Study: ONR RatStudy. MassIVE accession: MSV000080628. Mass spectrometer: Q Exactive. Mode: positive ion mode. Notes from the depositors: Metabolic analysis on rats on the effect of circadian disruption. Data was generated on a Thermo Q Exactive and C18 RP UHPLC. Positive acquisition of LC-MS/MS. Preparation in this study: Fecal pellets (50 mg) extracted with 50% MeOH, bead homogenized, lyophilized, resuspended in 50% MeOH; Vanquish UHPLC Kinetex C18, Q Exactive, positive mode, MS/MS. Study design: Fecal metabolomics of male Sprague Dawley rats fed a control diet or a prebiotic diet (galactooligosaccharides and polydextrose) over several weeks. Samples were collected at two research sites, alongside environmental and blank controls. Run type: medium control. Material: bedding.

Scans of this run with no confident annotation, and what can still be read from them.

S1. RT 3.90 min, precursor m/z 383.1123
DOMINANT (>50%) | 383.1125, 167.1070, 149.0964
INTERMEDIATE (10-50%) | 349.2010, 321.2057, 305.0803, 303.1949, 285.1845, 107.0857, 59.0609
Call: Fragment formulas: 149.0964 C10H13O+, 107.0857 C8H11+. Likely formula C21H18O7 ([M+H]+, ion C21H19O7+).

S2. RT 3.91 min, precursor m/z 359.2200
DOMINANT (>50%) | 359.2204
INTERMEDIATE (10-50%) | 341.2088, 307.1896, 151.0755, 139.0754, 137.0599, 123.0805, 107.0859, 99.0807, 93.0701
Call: Likely formula C20H32O4 ([M+Na]+, ion C20H32NaO4+). A better scan would help confirm this.

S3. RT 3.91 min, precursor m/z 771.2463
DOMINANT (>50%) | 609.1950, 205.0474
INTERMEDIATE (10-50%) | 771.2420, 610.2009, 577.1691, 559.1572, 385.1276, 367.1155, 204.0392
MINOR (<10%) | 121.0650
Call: Tentative composition C36H44NaO17+. This ion alone may not settle the call.

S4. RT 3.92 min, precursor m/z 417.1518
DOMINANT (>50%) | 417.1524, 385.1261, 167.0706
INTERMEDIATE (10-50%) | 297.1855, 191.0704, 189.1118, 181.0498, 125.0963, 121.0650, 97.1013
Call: Fragments: 385.1261 C19H22NaO7+, 191.0704 C11H11O3+, 181.0498 C9H9O4+, 167.0706 C9H11O3+, 125.0963 C8H13O+, 97.1013 C7H13+. Tentative composition C20H26NaO8+.

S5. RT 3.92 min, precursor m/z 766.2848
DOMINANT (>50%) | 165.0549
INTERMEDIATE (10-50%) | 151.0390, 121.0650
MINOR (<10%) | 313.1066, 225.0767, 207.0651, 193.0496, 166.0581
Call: Likely formula C36H44O17 ([M+NH4]+, ion C36H48NO17+).

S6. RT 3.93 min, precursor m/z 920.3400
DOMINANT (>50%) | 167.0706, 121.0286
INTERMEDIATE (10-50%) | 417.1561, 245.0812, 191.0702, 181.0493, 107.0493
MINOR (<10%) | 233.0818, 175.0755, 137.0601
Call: Main product ions: 167.0706 C9H11O3+, 121.0286 C7H5O2+. Likely formula C47H50O18 ([M+NH4]+, ion C47H54NO18+).

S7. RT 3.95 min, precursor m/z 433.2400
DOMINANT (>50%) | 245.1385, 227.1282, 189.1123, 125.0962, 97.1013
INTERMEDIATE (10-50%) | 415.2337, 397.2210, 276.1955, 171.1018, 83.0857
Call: Fragment formulas: 245.1385 C12H21O5+, 227.1282 C12H19O4+, 189.1123 C9H17O4+. Tentative composition C21H37O9+.

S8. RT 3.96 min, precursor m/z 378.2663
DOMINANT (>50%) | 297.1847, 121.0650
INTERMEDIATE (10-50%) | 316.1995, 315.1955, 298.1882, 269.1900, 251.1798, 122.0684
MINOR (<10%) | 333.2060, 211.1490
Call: Tentative composition C22H36NO4+.

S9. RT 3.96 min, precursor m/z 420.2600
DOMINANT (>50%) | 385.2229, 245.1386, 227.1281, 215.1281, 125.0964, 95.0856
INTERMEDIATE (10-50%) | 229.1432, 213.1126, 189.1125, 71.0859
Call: Tentative composition C20H38NO8+.

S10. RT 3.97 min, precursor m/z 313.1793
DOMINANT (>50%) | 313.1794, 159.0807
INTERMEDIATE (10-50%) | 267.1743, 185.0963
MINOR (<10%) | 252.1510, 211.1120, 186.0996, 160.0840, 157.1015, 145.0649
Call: Likely formula C20H24O3 ([M+H]+, ion C20H25O3+).
Candidates, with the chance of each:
  C=C(C)c1ccc2c(c1)C(=O)CC1C(C)(C(=O)O)CCCC21C as [M+H]+ (in silico), p=9%
  15-Hydroxy-7-oxodehydroabietic acid, CC(C)(O)c1ccc2c(c1)C(=O)CC1C(C)(C(=O)O)CCCC21C as [M+H-H2O]+, p=8%
  other, p=83%

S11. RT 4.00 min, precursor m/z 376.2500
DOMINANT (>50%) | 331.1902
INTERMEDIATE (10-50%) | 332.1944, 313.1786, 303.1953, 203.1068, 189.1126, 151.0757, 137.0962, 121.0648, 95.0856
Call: Formula candidates: C22H34NO4+ (90% of fragment height). The first would be C22H30O4 as [M+NH4]+. Low-mass fragments fit 95.0856 C7H11+.

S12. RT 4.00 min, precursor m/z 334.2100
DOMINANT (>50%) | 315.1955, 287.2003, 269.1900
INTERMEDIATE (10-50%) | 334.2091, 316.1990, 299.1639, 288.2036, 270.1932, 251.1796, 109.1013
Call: Likely formula C20H28O4 ([M+H]+, ion C20H29O4+). What was isolated is the M+1 isotope of that ion.

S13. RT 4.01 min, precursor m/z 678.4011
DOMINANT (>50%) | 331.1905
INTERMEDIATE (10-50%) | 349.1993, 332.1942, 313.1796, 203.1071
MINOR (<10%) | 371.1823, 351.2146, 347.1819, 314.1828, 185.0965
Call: [2M+NH4]+ of C20H26O4; a weak lead is 15-Hydroxy-7-oxodehydroabietic acid, CC(C)(O)c1ccc2c(c1)C(=O)CC1C(C)(C(=O)O)CCCC21C or something close to it. This ion alone may not settle the call.

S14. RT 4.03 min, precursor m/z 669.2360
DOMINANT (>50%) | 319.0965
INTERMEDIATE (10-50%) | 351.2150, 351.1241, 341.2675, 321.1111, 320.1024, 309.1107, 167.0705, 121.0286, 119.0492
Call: Assigned ions: 351.1241 C21H19O5+, 321.1111 C20H17O4+, 319.0965 C20H15O4+, 121.0286 C7H5O2+. Tentative composition C38H37O11+.

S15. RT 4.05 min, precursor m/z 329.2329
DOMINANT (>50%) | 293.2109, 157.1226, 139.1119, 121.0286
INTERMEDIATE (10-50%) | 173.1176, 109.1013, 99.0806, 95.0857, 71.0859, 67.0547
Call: Assigned ions: 293.2109 C18H29O3+, 157.1226 C9H17O2+. Likely formula C18H32O5 ([M+H]+, ion C18H33O5+).

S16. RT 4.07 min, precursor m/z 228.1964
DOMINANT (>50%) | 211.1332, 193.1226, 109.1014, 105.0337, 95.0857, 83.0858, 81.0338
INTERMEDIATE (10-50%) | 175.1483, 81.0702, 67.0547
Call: Fragments: 109.1014 C8H13+, 95.0857 C7H11+, 83.0858 C6H11+. Likely formula C13H22O2 ([M+NH4]+, ion C13H26NO2+).

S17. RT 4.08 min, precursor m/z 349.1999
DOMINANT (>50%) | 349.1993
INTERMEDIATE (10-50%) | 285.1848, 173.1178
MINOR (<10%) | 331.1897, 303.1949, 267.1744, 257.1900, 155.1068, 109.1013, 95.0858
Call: The ion is C20H29O5+. A better scan would help confirm this.

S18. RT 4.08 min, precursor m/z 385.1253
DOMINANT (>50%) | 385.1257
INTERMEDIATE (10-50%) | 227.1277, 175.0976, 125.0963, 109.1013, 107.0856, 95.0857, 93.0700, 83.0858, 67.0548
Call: Tentative composition C19H22NaO7+.

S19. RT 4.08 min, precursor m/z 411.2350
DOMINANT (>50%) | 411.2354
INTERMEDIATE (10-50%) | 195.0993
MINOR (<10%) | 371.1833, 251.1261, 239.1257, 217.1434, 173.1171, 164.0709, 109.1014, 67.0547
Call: Low-mass fragments fit 109.1014 C8H13+, 67.0547 C5H7+.

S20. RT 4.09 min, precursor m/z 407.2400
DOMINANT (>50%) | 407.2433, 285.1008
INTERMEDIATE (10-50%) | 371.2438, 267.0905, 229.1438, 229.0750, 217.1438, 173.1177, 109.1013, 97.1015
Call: Low-mass fragments fit 109.1013 C8H13+, 97.1015 C7H13+.

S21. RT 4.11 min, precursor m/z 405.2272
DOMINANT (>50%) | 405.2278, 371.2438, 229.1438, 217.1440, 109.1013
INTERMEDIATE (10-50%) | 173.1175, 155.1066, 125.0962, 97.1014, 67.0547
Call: Likely formula C21H34O6 ([M+Na]+, ion C21H34NaO6+).

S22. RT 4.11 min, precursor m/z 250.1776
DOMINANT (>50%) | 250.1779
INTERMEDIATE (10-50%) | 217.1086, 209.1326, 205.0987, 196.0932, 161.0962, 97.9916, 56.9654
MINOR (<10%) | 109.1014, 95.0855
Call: The ion is C13H25NNaO2+. This ion alone may not settle the call. Some main peaks are unassigned, so the spectrum may be mixed.

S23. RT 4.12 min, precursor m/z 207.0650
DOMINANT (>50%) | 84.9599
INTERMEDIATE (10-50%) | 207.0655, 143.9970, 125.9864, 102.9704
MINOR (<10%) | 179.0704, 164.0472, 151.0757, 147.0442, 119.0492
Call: Tentative composition C11H11O4+. Some main peaks are unassigned, so the spectrum may be mixed.

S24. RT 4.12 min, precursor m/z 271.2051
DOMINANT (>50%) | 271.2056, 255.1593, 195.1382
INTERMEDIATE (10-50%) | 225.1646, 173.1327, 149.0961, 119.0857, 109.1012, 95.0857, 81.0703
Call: Assigned ions: 225.1646 C17H21+, 149.0961 C10H13O+, 119.0857 C9H11+, 109.1012 C8H13+, 95.0857 C7H11+, 81.0703 C6H9+. Tentative composition C19H27O+.

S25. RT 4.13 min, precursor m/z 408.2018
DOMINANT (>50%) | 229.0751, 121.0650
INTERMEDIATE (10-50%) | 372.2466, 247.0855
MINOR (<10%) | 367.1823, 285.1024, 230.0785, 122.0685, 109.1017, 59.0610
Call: Tentative composition C21H30NO7+.

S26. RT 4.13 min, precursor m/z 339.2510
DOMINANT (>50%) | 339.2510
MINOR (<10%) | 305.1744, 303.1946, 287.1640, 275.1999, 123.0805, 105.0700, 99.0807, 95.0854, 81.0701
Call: Fragments: 275.1999 C18H27O2+, 123.0805 C8H11O+, 105.0700 C8H9+, 99.0807 C6H11O+, 95.0854 C7H11+, 81.0701 C6H9+. Tentative composition C20H35O4+.

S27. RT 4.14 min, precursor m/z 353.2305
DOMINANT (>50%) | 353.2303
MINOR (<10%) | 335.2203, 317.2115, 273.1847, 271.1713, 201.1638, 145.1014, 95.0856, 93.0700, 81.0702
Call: Fragment formulas: 335.2203 C20H31O4+, 201.1638 C15H21+, 95.0856 C7H11+. Tentative composition C20H33O5+.

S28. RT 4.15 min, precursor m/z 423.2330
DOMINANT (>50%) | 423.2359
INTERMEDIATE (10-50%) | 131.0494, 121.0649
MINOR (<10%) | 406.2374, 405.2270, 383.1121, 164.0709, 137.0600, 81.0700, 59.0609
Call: Low-mass fragments fit 81.0700 C6H9+, 59.0609 C2H7N2+.

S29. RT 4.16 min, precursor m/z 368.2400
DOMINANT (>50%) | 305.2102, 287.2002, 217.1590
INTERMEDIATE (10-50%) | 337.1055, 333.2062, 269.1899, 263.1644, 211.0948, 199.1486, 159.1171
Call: Low-mass fragments fit 159.1171 C12H15+.

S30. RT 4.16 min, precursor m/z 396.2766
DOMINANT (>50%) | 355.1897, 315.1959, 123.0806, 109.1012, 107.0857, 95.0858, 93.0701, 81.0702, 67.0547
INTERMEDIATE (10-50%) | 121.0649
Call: Tentative composition C22H38NO5+.
